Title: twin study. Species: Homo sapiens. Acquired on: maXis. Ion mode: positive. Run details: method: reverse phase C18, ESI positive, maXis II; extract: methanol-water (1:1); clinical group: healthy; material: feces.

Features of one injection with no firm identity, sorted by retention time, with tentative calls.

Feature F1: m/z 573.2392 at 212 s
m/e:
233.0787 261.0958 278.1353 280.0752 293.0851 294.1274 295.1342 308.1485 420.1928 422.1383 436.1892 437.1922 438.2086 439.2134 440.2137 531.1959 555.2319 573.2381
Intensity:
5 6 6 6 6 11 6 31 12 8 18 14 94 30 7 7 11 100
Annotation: Ion C33H34FN2O6+, likely [M+H]+ of C33H33FN2O6; structure open. Class: Pyrroles. Confidence 0.74.
Peak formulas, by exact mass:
- 233.0787: C13H13O4+
- 573.2381: C33H34FN2O6+ (precursor)

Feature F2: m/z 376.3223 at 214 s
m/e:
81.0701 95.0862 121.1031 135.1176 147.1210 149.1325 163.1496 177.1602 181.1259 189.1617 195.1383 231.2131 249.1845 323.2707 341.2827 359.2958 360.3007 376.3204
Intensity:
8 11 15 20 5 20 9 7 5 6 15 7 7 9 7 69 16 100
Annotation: Ion formula C24H42NO2+; adduct and structure open. This scan alone may not settle the call.

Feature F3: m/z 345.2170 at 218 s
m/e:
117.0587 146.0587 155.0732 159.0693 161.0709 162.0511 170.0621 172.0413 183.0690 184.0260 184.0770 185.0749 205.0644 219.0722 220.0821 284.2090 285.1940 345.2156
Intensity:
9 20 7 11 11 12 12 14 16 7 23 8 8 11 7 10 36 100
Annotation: Losses from the precursor: C2H4O2 to 285.1940.

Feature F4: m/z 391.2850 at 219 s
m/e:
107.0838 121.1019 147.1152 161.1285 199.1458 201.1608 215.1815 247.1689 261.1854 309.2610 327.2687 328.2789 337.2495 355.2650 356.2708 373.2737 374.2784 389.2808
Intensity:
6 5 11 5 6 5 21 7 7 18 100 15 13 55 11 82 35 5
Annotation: [M+H]+ of C24H38O4; best candidate, uncertain: 12-Ketolithocholic acid, CC(CCC(=O)O)C1CCC2C3CCC4CC(O)CCC4(C)C3CC(=O)C12C. Class: Steroids and steroid derivatives. Confidence 0.56.
Possible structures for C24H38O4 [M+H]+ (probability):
- 12-Ketolithocholic acid, CC(CCC(=O)O)C1CCC2C3CCC4CC(O)CCC4(C)C3CC(=O)C12C (0.56)
- CC(CCC(=O)O)C1CCC2C3CCC4CCCCC4(C)C3C(=O)C(O)C12C (0.07)
- 3beta-Hydroxy-11-oxo-5beta-cholan-24-oic Acid, CC(CCC(=O)O)C1CCC2C3CCC4CC(O)CCC4(C)C3C(=O)CC12C (0.04)
- 3a,7k-chenodeoxy-cholic-acid, CC(CCC(=O)O)C1CCC2C3C(=O)CC4CC(O)CCC4(C)C3CCC12C (0.04)
- 7beta-Hydroxy-12-oxo-5beta-cholan-24-oic Acid, CC(CCC(=O)O)C1CCC2C3C(O)CC4CCCCC4(C)C3CC(=O)C12C (0.04)
- other (0.25)
Peak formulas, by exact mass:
- 147.1152: C11H15+
- 247.1689: C16H23O2+ (C8H16O2 lost)
- 261.1854: C17H25O2+ (C7H14O2 lost)
- 327.2687: C23H35O+ (CH2O2 + H2O lost)
- 337.2495: C24H33O+ (3 H2O lost)
- 373.2737: C24H37O3+ (H2O lost)

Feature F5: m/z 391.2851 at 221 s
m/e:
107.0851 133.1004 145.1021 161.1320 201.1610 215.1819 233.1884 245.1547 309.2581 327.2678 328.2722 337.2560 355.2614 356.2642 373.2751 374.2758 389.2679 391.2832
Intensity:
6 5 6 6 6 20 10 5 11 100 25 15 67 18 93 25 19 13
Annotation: Ion formula C24H39O4+; adduct and structure open. This scan alone may not settle the call.

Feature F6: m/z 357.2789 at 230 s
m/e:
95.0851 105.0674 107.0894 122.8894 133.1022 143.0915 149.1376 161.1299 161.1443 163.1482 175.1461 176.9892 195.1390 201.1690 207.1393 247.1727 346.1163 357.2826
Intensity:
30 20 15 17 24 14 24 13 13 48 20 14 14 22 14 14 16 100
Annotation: Fragments with one fitting formula: 163.1482 C12H19+, 143.0915 C5H11N4O+, 95.0851 C7H11+.

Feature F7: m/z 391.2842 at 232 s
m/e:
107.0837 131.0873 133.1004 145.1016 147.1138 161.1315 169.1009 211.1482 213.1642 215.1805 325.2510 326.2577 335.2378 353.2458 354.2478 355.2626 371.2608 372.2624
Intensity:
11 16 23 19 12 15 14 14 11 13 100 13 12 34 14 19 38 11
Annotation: [M+H]+ of C24H38O4; probably 12-Ketolithocholic acid, CC(CCC(=O)O)C1CCC2C3CCC4CC(O)CCC4(C)C3CC(=O)C12C or a near isomer. Class: Steroids and steroid derivatives. Confidence 0.72.
Possible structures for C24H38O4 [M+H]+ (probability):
- 12-Ketolithocholic acid, CC(CCC(=O)O)C1CCC2C3CCC4CC(O)CCC4(C)C3CC(=O)C12C (0.31)
- other (0.69)
Peak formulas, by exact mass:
- 133.1004: C10H13+
- 145.1016: C11H13+
- 161.1315: C12H17+
- 169.1009: C13H13+
- 211.1482: C16H19+ (C8H20O4 lost)
- 213.1642: C16H21+ (C8H18O4 lost)
- 325.2510: C23H33O+ (CH6O3 lost)
- 326.2577: C23H34O+•
- 355.2626: C24H35O2+ (2 H2O lost)

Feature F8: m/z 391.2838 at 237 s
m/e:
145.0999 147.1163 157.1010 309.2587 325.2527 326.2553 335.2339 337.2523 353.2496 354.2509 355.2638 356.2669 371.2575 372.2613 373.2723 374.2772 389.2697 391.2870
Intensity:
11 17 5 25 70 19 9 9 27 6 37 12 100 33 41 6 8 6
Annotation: Ion formula C24H39O4+; adduct and structure open.

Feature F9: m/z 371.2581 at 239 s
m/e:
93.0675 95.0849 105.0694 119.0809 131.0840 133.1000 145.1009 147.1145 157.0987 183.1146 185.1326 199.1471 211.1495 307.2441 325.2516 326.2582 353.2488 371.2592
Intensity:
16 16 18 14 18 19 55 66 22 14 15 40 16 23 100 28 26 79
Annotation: Ion formula C24H35O3+; adduct and structure open. This scan alone may not settle the call. Confidence 0.97.
Peak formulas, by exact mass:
- 95.0849: C7H11+
- 105.0694: C8H9+
- 133.1000: C10H13+
- 145.1009: C11H13+
- 185.1326: C14H17+ (C10H18O3 lost)
- 199.1471: C15H19+ (C9H16O3 lost)
- 325.2516: C23H33O+ (CH2O2 lost)
- 326.2582: C23H34O+•
- 371.2592: C24H35O3+ (precursor)

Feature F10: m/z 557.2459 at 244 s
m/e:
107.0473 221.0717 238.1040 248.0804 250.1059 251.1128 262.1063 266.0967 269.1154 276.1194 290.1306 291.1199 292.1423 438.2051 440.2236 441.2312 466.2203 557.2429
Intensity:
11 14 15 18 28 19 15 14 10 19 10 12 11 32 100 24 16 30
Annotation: Ion formula probably C33H34FN2O5+. Confidence 0.58.
Possible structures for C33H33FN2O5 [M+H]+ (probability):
- CC(C)c1c(C(=O)Nc2ccccc2)c(-c2ccccc2)c(-c2ccc(F)cc2)n1CCC(O)CC(=O)CC(=O)O (0.15)
- CC(C)c1c(C(=O)Nc2ccccc2)c(-c2ccccc2)c(-c2ccc(F)cc2)n1CCC(=O)CC(O)CC(=O)O (0.03)
- CC(CO)c1c(C(=O)Nc2ccccc2)c(-c2ccccc2)c(-c2ccc(F)cc2)n1CCC(O)CC=CC(=O)O (in silico) (0.03)
- other (0.79)
Peak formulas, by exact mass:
- 221.0717: C11H10FN2O2+
- 248.0804: C9H13FN2O5+•
- 250.1059: C13H16NO4+
- 251.1128: C13H17NO4+•
- 269.1154: C17H17O3+
- 291.1199: C16H19O5+
- 557.2429: C33H34FN2O5+ (precursor)

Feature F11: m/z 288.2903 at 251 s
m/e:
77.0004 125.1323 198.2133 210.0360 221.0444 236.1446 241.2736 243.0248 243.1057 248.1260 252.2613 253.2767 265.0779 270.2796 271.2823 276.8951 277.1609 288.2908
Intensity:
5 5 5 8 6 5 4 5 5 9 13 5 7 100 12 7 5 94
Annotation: Formula candidates: C17H38NO2+ (score 0.61, explains 26%). If right, neutral C17H37NO2, [M+H]+. If C17H38NO2+: assigned ions: 270.2796 C17H36NO+, 125.1323 C9H17+. Losses from the precursor: H2O to 270.2796.

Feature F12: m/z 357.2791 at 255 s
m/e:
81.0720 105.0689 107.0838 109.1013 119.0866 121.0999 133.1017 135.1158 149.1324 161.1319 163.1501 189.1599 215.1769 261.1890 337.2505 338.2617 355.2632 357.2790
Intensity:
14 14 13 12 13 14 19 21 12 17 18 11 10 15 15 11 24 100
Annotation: Ion formula C24H37O2+; adduct and structure open.

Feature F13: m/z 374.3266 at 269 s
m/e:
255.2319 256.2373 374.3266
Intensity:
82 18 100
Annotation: Ion formula probably C21H44NO4+. Confidence 0.77.
Peak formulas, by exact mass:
- 255.2319: C16H31O2+ (C5H13NO2 lost)
- 374.3266: C21H44NO4+ (precursor)

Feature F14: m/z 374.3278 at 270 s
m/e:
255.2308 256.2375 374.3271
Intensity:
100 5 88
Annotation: Ion formula probably C21H44NO4+. This scan alone may not settle the call. Confidence 0.88.
Peak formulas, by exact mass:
- 255.2308: C16H31O2+ (C5H13NO2 lost)
- 374.3271: C21H44NO4+ (precursor)

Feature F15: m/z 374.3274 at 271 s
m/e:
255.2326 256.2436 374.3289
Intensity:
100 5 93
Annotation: Formula candidates: C21H44NO4+ (score 0.15, explains 26%).

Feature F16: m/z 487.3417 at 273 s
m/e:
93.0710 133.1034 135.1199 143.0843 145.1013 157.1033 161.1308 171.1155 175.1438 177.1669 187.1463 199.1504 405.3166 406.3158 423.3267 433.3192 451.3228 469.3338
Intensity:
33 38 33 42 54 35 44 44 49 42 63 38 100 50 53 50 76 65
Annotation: Ion formula C30H47O5+; adduct and structure open. This scan alone may not settle the call.

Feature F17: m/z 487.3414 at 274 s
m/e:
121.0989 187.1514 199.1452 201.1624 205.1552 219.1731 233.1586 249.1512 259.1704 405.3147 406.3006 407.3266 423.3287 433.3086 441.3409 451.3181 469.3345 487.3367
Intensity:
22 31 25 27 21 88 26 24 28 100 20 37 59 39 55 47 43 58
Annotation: Ion formula C30H47O5+; adduct and structure open. This scan alone may not settle the call.

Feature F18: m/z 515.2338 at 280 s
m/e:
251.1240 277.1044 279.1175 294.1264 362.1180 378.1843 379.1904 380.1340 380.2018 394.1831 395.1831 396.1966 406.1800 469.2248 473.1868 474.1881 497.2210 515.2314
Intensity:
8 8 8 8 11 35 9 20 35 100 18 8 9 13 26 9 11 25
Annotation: Ion formula probably C31H32FN2O4+. Confidence 0.65.
Peak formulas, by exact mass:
- 362.1180: C22H17FNO3+ (C9H15NO lost)
- 394.1831: C27H23FN2+•
- 469.2248: C30H30FN2O2+ (CH2O2 lost)
- 473.1868: C28H26FN2O4+ (C3H6 lost)
- 497.2210: C31H30FN2O3+ (H2O lost)
- 515.2314: C31H32FN2O4+ (precursor)

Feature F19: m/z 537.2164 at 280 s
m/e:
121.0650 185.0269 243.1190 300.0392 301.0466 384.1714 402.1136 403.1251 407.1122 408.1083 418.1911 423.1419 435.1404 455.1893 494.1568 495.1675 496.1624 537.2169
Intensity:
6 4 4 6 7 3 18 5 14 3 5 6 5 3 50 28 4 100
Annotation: Losses from the precursor: C3H6 to 495.1675. Fragments with one fitting formula: 121.0650 C8H9O+.

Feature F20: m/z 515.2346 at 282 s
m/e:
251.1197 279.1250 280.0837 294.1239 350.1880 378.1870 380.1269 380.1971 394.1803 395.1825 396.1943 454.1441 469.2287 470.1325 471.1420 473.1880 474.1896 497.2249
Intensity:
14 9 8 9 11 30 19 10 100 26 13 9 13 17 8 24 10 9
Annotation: Formula candidates: C31H35N2O3S+ (score 0.18, explains 83%). Losses from the precursor: C3H6 to 473.1880, CH2O2 to 469.2287.

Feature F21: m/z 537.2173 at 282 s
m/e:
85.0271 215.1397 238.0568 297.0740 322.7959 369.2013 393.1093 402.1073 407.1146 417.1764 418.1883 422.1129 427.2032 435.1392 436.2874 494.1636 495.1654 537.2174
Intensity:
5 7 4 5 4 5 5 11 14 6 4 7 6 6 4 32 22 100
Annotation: No confident match or formula.

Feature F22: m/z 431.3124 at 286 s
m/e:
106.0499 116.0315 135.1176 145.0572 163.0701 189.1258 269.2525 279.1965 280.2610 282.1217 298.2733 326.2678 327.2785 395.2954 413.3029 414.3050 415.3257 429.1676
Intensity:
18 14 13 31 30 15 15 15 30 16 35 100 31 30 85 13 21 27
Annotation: Ion formula probably C27H43O4+. This scan alone may not settle the call. Some main peaks are unassigned, so the spectrum may be mixed.

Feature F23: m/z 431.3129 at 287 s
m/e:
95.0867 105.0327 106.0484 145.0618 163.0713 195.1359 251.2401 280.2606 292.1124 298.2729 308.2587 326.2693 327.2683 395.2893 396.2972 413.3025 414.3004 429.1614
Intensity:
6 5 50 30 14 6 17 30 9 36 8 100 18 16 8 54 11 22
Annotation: Ion formula probably C27H43O4+. This scan alone may not settle the call. Some main peaks are unassigned, so the spectrum may be mixed.

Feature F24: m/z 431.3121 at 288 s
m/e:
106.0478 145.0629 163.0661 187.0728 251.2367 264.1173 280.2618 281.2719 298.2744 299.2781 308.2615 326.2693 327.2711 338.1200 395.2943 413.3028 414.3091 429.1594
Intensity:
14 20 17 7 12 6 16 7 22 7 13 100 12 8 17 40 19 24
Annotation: Ion formula probably C27H43O4+. This scan alone may not settle the call. Some main peaks are unassigned, so the spectrum may be mixed.

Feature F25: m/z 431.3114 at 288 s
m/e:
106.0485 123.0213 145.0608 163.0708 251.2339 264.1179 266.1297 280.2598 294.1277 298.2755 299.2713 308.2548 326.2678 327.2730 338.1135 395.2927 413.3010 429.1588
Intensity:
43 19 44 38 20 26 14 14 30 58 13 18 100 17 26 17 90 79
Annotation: Ion formula probably C22H43N2O6+. This scan alone may not settle the call.
